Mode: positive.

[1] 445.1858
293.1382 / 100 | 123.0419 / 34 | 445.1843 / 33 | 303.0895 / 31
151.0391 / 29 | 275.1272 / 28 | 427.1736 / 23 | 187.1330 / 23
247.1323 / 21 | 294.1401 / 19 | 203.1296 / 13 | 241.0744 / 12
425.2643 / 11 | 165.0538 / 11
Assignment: Tentative composition C24H29O8+. Retention 3.3 min.

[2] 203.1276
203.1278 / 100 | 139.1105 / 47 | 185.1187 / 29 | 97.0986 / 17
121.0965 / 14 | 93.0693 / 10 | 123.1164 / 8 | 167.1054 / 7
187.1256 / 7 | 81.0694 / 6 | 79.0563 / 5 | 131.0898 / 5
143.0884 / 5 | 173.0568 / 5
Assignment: Assigned ions: 167.1054 C10H15O2+, 139.1105 C9H15O+, 123.1164 C9H15+, 93.0693 C7H9+, 81.0694 C6H9+. Composition C10H19O4+; not identified further. Retention 3.3 min.

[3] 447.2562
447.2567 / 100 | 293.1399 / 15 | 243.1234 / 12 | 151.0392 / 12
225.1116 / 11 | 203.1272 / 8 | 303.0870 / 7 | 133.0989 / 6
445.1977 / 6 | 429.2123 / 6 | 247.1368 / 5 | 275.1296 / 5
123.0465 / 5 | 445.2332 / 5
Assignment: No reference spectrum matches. Formula: undetermined. Retention 3.3 min.

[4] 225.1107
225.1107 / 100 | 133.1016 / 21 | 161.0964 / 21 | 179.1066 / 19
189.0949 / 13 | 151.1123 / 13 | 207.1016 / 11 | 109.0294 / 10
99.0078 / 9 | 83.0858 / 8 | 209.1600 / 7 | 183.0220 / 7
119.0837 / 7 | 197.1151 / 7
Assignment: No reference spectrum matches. Formula: undetermined. Neutral losses: CO to 197.1151. Small ions: 99.0078 C4H3O3+, 83.0858 C6H11+. Retention 3.4 min.

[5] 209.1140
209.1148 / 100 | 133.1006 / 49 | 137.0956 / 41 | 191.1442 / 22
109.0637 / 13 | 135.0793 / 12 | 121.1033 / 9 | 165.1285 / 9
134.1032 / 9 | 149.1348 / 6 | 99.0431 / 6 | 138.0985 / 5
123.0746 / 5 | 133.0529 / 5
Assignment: Tentative composition C10H18NaO3+. A better scan would help confirm this. Retention 3.4 min.

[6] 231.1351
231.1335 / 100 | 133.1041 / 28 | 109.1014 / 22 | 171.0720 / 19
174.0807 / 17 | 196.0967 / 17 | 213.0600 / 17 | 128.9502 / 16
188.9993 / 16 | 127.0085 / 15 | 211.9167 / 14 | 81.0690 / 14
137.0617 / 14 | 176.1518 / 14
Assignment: Composition C13H20NaO2+; not identified further. This ion alone may not settle the call. Much of the strong signal is not assigned to this ion. Retention 3.4 min.

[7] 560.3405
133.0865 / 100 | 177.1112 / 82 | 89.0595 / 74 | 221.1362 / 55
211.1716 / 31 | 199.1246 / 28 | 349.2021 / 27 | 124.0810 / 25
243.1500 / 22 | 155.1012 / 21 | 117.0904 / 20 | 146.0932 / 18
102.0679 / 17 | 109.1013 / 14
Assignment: Tentative composition C28H50NO10+. A better scan would help confirm this. Retention 3.4 min.

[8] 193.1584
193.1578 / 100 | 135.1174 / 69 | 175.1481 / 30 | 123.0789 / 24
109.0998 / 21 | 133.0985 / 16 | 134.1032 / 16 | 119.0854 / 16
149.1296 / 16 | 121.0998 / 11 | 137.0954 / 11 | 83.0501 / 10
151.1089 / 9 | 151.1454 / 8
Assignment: Composition C13H21O+; not identified further. Retention 3.4 min.

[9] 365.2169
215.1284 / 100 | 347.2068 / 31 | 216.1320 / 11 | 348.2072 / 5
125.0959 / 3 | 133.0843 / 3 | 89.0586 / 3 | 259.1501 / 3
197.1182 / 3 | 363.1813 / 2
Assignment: Tentative composition C17H33O8+. This ion alone may not settle the call. Retention 3.4 min.

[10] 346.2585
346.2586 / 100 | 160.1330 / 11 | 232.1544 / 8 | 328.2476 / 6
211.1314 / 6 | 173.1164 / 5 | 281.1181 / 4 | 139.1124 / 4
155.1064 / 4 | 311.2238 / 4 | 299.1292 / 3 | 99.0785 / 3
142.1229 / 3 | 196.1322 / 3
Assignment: Tentative composition C18H36NO5+. A better scan would help confirm this. Retention 3.4 min.

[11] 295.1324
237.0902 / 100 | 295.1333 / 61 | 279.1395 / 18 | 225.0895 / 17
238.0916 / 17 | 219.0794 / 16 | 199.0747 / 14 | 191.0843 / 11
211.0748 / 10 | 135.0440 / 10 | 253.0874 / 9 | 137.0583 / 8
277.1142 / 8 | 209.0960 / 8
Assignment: Fragment formulas: 237.0902 C16H13O2+, 225.0895 C15H13O2+, 219.0794 C16H11O+. Ion C19H19O3+, likely [M+H]+ of C19H18O3; structure open. Retention 3.5 min.
Candidates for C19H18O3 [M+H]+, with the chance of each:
- 23% O=C1C=CCCc2ccc(O)c(c2)-c2cc(ccc2O)CC1
- 12% O=C1C=CCCCc2ccc(O)c(c2)-c2cc(ccc2O)C1
- 65% something else

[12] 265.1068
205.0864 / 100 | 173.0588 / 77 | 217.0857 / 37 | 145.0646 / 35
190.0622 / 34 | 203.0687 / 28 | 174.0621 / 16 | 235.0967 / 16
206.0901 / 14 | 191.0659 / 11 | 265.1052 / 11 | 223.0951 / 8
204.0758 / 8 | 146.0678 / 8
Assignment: Composition C14H17O5+; not identified further. A better scan would help confirm this. Retention 3.5 min.

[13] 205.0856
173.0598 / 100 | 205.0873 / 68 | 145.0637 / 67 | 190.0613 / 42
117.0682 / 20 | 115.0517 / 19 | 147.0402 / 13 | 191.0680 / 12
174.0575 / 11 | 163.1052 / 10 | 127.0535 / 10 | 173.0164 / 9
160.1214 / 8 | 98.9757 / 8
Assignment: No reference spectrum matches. Formula: undetermined. Neutral losses: CH4O to 173.0598, C2H4O2 to 145.0637. Small ions: 127.0535 C10H7+. Retention 3.5 min.

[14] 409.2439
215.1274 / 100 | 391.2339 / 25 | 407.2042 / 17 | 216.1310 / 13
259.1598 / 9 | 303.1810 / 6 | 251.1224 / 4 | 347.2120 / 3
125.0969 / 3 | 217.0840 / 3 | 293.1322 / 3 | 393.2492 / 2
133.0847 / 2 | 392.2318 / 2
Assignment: Tentative composition C19H37O9+. A better scan would help confirm this. Retention 3.5 min.
Candidates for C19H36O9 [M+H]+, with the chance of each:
- 21% C#CCOCCOCCOCCOCCOCCOCCOCCOCCO
- 79% something else

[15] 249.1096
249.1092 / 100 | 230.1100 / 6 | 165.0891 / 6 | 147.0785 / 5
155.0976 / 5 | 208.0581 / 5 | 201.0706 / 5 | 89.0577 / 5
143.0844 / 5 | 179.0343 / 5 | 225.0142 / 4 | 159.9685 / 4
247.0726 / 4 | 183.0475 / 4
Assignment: Tentative composition C12H18NaO4+. A better scan would help confirm this. Retention 3.5 min.

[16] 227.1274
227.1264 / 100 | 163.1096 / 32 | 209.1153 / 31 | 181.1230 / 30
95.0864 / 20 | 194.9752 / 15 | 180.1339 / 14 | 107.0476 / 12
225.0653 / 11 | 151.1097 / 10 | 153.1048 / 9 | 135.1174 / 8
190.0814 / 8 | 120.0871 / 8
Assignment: Tentative composition C12H19O4+. Retention 3.5 min.

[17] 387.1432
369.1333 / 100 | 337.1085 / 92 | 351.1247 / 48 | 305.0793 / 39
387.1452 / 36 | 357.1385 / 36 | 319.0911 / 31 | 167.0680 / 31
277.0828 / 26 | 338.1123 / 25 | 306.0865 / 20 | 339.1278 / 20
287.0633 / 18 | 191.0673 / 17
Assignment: Composition C21H23O7+; not identified further. A better scan would help confirm this. Retention 3.5 min.

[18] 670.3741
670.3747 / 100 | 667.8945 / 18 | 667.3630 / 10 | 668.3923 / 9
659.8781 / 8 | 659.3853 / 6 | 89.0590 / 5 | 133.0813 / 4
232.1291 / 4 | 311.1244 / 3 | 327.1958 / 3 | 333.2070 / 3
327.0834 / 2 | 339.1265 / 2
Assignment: Tentative composition C32H57NNaO12+. This ion alone may not settle the call. Retention 3.5 min.

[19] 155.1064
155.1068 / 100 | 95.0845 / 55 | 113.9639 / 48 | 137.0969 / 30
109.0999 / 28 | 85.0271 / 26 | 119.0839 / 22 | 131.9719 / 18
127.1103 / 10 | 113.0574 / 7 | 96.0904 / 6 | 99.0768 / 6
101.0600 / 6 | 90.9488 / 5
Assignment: Composition C9H15O2+; not identified further. A better scan would help confirm this. Retention 3.5 min.

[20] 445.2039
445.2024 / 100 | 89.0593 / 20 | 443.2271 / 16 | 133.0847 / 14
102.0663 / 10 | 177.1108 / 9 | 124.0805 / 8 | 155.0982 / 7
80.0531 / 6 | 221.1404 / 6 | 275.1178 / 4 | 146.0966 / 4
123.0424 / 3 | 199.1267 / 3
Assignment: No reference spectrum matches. Formula: undetermined. Small ions: 89.0593 C4H9O2+. Retention 3.5 min.

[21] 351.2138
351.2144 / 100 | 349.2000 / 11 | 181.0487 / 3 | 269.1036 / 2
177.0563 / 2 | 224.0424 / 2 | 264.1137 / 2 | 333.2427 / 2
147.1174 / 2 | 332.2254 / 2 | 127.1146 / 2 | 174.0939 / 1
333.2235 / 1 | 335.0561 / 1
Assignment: Tentative composition C18H32NaO5+. A better scan would help confirm this. Retention 3.5 min.

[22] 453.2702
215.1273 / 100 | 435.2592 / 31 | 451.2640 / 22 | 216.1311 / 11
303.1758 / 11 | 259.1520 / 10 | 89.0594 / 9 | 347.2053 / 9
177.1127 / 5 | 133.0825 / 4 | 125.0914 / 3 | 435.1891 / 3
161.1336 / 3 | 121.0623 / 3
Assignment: Ion C21H41O10+, likely [M+H]+ of C21H40O10; structure open. A better scan would help confirm this. Retention 3.6 min.
Candidates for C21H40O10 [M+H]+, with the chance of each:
- 15% O=C(O)CCCCCCCC(=O)OCCOCCOCCOCCOCCOCCO (in silico)
- 85% something else

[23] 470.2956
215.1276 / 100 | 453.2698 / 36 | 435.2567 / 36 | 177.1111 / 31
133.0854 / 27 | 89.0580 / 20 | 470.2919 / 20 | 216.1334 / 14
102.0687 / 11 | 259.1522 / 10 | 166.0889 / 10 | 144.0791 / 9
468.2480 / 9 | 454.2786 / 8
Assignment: Ion C21H44NO10+, likely [M+NH4]+ of C21H40O10; structure open. A better scan would help confirm this. Retention 3.6 min.
Candidates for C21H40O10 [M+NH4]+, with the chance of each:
- 14% O=C(O)CCCCCCCC(=O)OCCOCCOCCOCCOCCOCCO (in silico)
- 86% something else

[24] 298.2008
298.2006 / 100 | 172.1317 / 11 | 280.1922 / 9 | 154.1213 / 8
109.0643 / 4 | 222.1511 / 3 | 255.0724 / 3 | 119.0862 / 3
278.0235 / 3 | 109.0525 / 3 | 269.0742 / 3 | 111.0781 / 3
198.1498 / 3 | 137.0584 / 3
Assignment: Ion C16H28NO4+, likely [M+H]+ of C16H27NO4; structure open. Retention 3.6 min.

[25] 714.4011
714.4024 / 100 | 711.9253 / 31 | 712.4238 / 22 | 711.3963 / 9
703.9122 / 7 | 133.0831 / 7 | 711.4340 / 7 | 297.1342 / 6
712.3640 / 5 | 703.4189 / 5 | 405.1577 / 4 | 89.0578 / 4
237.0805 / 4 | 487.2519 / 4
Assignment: Tentative composition C34H61NNaO13+. This ion alone may not settle the call. Retention 3.6 min.

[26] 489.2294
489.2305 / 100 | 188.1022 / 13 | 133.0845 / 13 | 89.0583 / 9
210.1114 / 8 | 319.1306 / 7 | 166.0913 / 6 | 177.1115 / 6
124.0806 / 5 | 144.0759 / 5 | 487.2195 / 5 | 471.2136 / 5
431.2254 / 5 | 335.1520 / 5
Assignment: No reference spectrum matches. Formula: undetermined. Small ions: 144.0759 C5H10N3O2+. Retention 3.6 min.

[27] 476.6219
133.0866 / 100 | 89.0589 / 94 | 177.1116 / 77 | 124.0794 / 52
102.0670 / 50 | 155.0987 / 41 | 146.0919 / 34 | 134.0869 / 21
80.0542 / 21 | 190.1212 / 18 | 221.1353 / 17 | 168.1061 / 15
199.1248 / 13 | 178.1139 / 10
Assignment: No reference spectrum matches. Formula: undetermined. Small ions: 146.0919 C5H12N3O2+, 89.0589 C4H9O2+. Retention 3.6 min.

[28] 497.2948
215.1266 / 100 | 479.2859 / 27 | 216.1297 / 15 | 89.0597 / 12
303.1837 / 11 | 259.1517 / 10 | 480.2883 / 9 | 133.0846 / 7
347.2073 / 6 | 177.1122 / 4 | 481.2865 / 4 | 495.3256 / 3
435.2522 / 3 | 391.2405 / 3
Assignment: Ion C23H45O11+, likely [M+H]+ of C23H44O11; structure open. A better scan would help confirm this. Retention 3.6 min.
Candidates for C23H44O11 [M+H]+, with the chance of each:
- 6% O=C(CCCCCCCC(=O)OCCOCCOCCOCCO)OCCOCCOCCO (in silico)
- 4% O=C(O)CCCCCCCC(=O)OCCOCCOCCOCCOCCOCCOCCO (in silico)
- 90% something else

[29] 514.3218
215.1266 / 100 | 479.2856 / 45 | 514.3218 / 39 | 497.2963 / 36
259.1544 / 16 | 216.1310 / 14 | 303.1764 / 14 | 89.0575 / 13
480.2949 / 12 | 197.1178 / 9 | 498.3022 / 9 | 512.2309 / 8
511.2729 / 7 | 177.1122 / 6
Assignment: Composition C23H48NO11+; not identified further. A better scan would help confirm this. Retention 3.6 min.
